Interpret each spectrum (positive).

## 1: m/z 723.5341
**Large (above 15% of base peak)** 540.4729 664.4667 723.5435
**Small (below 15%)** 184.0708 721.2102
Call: Likely formula C39H77N2O6P ([M+Na]+, ion C39H77N2NaO6P+). Class: Sphingolipids. (p = 0.84). Retention time: 5.7 min.
Peak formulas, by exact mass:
  723.5435: C39H77N2NaO6P+ precursor
  664.4667: C36H68NNaO6P+ (C3H9N lost)
  540.4729: C34H63NNaO2+

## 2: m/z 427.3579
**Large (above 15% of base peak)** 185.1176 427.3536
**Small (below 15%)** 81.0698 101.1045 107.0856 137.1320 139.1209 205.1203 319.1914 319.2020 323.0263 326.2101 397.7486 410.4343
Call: Low-mass fragments fit 107.0856 C8H11+, 81.0698 C6H9+. Retention time: 5.9 min.

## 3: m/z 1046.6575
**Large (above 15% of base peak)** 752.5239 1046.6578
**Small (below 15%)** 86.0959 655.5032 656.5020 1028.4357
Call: Tentatively iGb3Cer d18:1/16:0, CCCCCCCCCCCCCC=CC(O)C(COC1OC(CO)C(OC2OC(CO)C(O)C(OC3OC(CO)C(O)C(O)C3O)C2O)C(O)C1O)NC(=O)CCCCCCCCCCCCCCC or a related isomer (C52H97NO18, [M+Na]+). Class: Sphingolipids. This ion alone may not settle the call. (p = 0.52). Retention time: 5.7 min.
Peak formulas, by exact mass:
  1046.6578: C52H97NNaO18+ precursor
  752.5239: C40H75NNaO10+
  655.5032: C37H69NO8+•

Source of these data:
Run type: pooled QC
Method: positive mode
Title: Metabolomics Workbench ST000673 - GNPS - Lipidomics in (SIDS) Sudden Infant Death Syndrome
